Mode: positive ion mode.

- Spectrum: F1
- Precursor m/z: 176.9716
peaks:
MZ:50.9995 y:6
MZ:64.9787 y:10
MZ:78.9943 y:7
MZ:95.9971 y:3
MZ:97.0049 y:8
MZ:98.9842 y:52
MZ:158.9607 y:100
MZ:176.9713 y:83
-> [M+H]+ of CH6O6P2; best candidate, uncertain: Medronic acid, O=P(O)(O)CP(=O)(O)O. Confidence 0.65. Retention time: 11.0 min.
Ranked candidates for CH6O6P2 [M+H]+: Medronic acid, O=P(O)(O)CP(=O)(O)O: 0.65 | other: 0.35
Peaks: 97.0049 CH6O3P+ loss of HPO3 | 158.9607 CH5O5P2+ loss of H2O | 176.9713 precursor

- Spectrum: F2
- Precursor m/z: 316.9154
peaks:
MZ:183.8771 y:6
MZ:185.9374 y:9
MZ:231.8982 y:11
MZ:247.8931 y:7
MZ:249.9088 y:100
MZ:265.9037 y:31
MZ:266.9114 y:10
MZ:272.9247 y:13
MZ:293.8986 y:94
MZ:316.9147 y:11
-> Reads as inorganic or metal-containing ion. Confidence 0.80. Retention time: 11.0 min.

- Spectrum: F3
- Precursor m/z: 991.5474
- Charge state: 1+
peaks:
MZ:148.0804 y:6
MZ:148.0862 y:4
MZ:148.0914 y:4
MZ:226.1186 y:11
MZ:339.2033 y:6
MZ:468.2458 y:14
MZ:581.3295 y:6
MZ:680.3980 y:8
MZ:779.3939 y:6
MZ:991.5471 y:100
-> Tentative composition C46H75N10O14+. Confidence 0.58. Retention time: 11.0 min.
Peaks: 226.1186 C10H16N3O3+ | 991.5471 precursor

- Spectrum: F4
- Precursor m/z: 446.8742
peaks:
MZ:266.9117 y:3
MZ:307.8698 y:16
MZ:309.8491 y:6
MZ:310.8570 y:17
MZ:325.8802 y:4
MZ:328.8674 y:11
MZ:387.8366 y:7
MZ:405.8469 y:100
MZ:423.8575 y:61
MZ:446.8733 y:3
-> Reads as inorganic or metal-containing ion. Confidence 0.80. Retention time: 11.0 min.

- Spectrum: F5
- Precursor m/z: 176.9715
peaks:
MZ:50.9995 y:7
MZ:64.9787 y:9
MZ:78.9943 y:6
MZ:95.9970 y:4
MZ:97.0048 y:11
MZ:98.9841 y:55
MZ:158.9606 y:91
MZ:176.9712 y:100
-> [M+H]+ of CH6O6P2; best candidate, uncertain: Medronic acid, O=P(O)(O)CP(=O)(O)O. Confidence 0.65. Retention time: 11.0 min.
Ranked candidates for CH6O6P2 [M+H]+: Medronic acid, O=P(O)(O)CP(=O)(O)O: 0.65 | other: 0.35
Peaks: 97.0048 CH6O3P+ loss of HPO3 | 158.9606 CH5O5P2+ loss of H2O | 176.9712 precursor

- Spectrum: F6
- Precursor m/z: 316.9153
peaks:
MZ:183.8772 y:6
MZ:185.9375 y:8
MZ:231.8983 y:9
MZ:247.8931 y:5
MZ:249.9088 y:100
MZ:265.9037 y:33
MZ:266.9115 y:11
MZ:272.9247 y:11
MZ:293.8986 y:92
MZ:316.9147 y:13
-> Reads as inorganic or metal-containing ion. Confidence 0.80. Retention time: 11.0 min.

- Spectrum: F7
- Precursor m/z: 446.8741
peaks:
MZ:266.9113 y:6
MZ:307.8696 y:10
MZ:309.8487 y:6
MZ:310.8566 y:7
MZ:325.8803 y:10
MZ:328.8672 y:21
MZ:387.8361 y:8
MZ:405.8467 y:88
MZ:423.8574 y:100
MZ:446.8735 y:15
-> Reads as inorganic or metal-containing ion. Confidence 0.80. Retention time: 11.1 min.

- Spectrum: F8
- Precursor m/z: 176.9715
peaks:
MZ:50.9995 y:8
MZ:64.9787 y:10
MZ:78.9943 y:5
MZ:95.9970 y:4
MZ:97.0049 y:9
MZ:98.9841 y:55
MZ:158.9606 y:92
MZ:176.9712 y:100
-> [M+H]+ of CH6O6P2; best candidate, uncertain: Medronic acid, O=P(O)(O)CP(=O)(O)O. Confidence 0.65. Retention time: 11.1 min.
Ranked candidates for CH6O6P2 [M+H]+: Medronic acid, O=P(O)(O)CP(=O)(O)O: 0.65 | other: 0.35
Peaks: 97.0049 CH6O3P+ loss of HPO3 | 158.9606 CH5O5P2+ loss of H2O | 176.9712 precursor

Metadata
Sample origin: Escherichia coli
Mass spectrometer: Orbitrap Fusion Lumos
Preparation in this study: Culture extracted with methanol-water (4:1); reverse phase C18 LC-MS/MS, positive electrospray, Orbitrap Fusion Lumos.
Run details: strain: BL21(DE3); treatment: taurocholic acid and glycocholic acid; material: bacterial culture; genotype: expressing Bifidobacterium bile salt hydrolase; bile acid set: conjugated (TG); extract: methanol-water (4:1); method: C18 reverse phase, positive ESI, Orbitrap Fusion Lumos
Study: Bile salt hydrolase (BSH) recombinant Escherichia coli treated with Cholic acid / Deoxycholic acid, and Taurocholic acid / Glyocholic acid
